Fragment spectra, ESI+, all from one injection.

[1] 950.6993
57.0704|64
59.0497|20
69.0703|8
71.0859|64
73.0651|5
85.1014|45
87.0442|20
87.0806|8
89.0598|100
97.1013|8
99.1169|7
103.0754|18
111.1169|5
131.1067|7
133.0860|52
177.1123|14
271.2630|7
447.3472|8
C47H100NO17+; most likely C47H96O17 as [M+NH4]+. No structure assigned. RT = 5.7 min.
Candidates for C47H96O17 [M+NH4]+, with the chance of each: CCCCCCCCCCCCCOCCOCCOCCOCCOCCOCCOCCOCCOCCCOCCCOCCOCCOCCOCCOCCOCCO (6%); CCCCCCCCCCCCOCC(C)OCC(C)OCC(C)OCCOCCOCCOCCOCCOCCOCCOCCOCCOCCOCCOCCOCCO (in silico) (4%); other (90%)
Peaks: 57.0704 C4H9+; 59.0497 C3H7O+; 69.0703 C5H9+; 71.0859 C5H11+; 73.0651 C4H9O+; 85.1014 C6H13+; 87.0442 C4H7O2+; 87.0806 C5H11O+; 89.0598 C4H9O2+; 97.1013 C7H13+; 99.1169 C7H15+; 103.0754 C5H11O2+; 111.1169 C8H15+; 131.1067 C7H15O2+; 177.1123 C8H17O4+; 271.2630 C17H35O2+; 447.3472 C28H47O4+

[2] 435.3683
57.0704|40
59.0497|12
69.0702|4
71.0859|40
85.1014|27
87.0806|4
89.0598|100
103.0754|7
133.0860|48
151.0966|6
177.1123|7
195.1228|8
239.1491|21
Tentatively CCCCCCCCCCCCCCOCCOCCOCCOCCOCCO or a related isomer (C24H50O6, [M+H]+). Likely class: Organooxygen compounds. RT = 5.7 min.
Candidates for C24H50O6 [M+H]+, with the chance of each: CCCCCCCCCCCCCCOCCOCCOCCOCCOCCO (53%); other (47%)
Peaks: 57.0704 C4H9+; 59.0497 C3H7O+; 69.0702 C5H9+; 71.0859 C5H11+; 85.1014 C6H13+; 87.0806 C5H11O+; 103.0754 C5H11O2+; 151.0966 C6H15O4+; 195.1228 C8H19O5+; 239.1491 C10H23O6+

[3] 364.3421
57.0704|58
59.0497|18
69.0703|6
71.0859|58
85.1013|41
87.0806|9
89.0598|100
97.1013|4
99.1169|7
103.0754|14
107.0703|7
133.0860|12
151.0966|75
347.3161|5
Tentatively 2-[2-(2-tetradecoxyethoxy)ethoxy]ethanol, CCCCCCCCCCCCCCOCCOCCOCCO or a related isomer (C20H42O4, [M+NH4]+). RT = 5.7 min.
Candidates for C20H42O4 [M+NH4]+, with the chance of each: 2-[2-(2-tetradecoxyethoxy)ethoxy]ethanol, CCCCCCCCCCCCCCOCCOCCOCCO (62%); other (38%)
Peaks: 57.0704 C4H9+; 59.0497 C3H7O+; 69.0703 C5H9+; 71.0859 C5H11+; 85.1013 C6H13+; 87.0806 C5H11O+; 97.1013 C7H13+; 99.1169 C7H15+; 103.0754 C5H11O2+; 107.0703 C4H11O3+; 151.0966 C6H15O4+; 347.3161 C20H43O4+ (NH3 lost)

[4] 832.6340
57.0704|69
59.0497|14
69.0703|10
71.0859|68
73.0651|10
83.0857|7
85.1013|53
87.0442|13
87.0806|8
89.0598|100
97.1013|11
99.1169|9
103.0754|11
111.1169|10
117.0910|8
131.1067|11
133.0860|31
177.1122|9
Tentatively CCCCCCCCCCCCCCCCOCCOCCOCCOCCOCCOCCOCCOCCOCCOCCOCCOCCOCCO or a related isomer (C42H86O14, [M+NH4]+). RT = 5.7 min.
Peaks: 57.0704 C4H9+; 59.0497 C3H7O+; 69.0703 C5H9+; 71.0859 C5H11+; 73.0651 C4H9O+; 83.0857 C6H11+; 85.1013 C6H13+; 87.0442 C4H7O2+; 87.0806 C5H11O+; 89.0598 C4H9O2+; 97.1013 C7H13+; 99.1169 C7H15+; 103.0754 C5H11O2+; 111.1169 C8H15+; 117.0910 C6H13O2+; 131.1067 C7H15O2+; 177.1122 C8H17O4+

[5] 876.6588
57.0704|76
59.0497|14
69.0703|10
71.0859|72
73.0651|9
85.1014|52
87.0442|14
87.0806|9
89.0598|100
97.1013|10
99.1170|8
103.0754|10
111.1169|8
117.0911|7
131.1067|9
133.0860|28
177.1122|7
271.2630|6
Tentatively CCCCCCCCCCCCCCCCOCCOCCOCCOCCOCCOCCOCCOCCOCCOCCOCCOCCOCCOCCO or a related isomer (C44H90O15, [M+NH4]+). RT = 5.7 min.
Peaks: 57.0704 C4H9+; 59.0497 C3H7O+; 69.0703 C5H9+; 71.0859 C5H11+; 73.0651 C4H9O+; 85.1014 C6H13+; 87.0442 C4H7O2+; 87.0806 C5H11O+; 89.0598 C4H9O2+; 97.1013 C7H13+; 99.1170 C7H15+; 103.0754 C5H11O2+; 111.1169 C8H15+; 117.0911 C6H13O2+; 131.1067 C7H15O2+; 177.1122 C8H17O4+; 271.2630 C17H35O2+

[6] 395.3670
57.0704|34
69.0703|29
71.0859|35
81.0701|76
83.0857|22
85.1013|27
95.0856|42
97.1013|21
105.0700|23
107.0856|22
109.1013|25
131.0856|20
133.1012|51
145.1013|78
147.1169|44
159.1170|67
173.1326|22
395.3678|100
C29H47+; most likely C29H50O2 as [M+H-2H2O]+. No structure assigned. RT = 5.7 min.
Peaks: 57.0704 C4H9+; 69.0703 C5H9+; 71.0859 C5H11+; 81.0701 C6H9+; 83.0857 C6H11+; 85.1013 C6H13+; 95.0856 C7H11+; 97.1013 C7H13+; 105.0700 C8H9+; 107.0856 C8H11+; 109.1013 C8H13+; 131.0856 C10H11+; 145.1013 C11H13+; 147.1169 C11H15+; 159.1170 C12H15+; 173.1326 C13H17+; 395.3678 precursor

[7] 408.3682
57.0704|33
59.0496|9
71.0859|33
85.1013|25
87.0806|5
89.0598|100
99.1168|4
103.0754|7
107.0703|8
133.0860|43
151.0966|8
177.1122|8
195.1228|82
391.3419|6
Tentatively 2-[2-[2-(2-tetradecoxyethoxy)ethoxy]ethoxy]ethanol, CCCCCCCCCCCCCCOCCOCCOCCOCCO or a related isomer (C22H46O5, [M+NH4]+). RT = 5.7 min.
Candidates for C22H46O5 [M+NH4]+, with the chance of each: 2-[2-[2-(2-tetradecoxyethoxy)ethoxy]ethoxy]ethanol, CCCCCCCCCCCCCCOCCOCCOCCOCCO (69%); other (31%)
Peaks: 57.0704 C4H9+; 59.0496 C3H7O+; 71.0859 C5H11+; 85.1013 C6H13+; 87.0806 C5H11O+; 99.1168 C7H15+; 103.0754 C5H11O2+; 107.0703 C4H11O3+; 151.0966 C6H15O4+; 195.1228 C8H19O5+; 391.3419 C22H47O5+ (NH3 lost)

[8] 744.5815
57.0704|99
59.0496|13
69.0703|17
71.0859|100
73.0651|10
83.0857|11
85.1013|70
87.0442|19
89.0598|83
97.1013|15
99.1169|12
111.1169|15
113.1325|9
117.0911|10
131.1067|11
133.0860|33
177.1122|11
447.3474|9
Ion formula probably C38H82NO12+. RT = 5.7 min.
Candidates for C38H78O12 [M+NH4]+, with the chance of each: CCCCCCCCCCCCCOCCOCCOCCOCCOCCOCCOCCOCCOCCOCCOCCOC(C)C (10%); other (90%)
Peaks: 57.0704 C4H9+; 59.0496 C3H7O+; 69.0703 C5H9+; 71.0859 C5H11+; 73.0651 C4H9O+; 83.0857 C6H11+; 85.1013 C6H13+; 87.0442 C4H7O2+; 89.0598 C4H9O2+; 97.1013 C7H13+; 99.1169 C7H15+; 111.1169 C8H15+; 113.1325 C8H17+; 117.0911 C6H13O2+; 131.1067 C7H15O2+; 177.1122 C8H17O4+

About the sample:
Source: Homo sapiens
Instrument: Q Exactive
Study design: Metabolomics of human urine, feces and swabs of skin, oral, nasal, anal and vaginal sites from women living along an urbanization gradient, from jungle villages to the city. The design compares rural and urban living within each body site.
Preparation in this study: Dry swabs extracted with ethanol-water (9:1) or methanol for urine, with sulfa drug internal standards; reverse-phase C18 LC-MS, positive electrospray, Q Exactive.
Clinical group: healthy
Material: anal region
Method: C18 positive ESI, Q Exactive
Extract: ethanol-water (9:1)
Data set: Amerindians UrbanizationGradient
Keywords: feces, urine, skin, urban
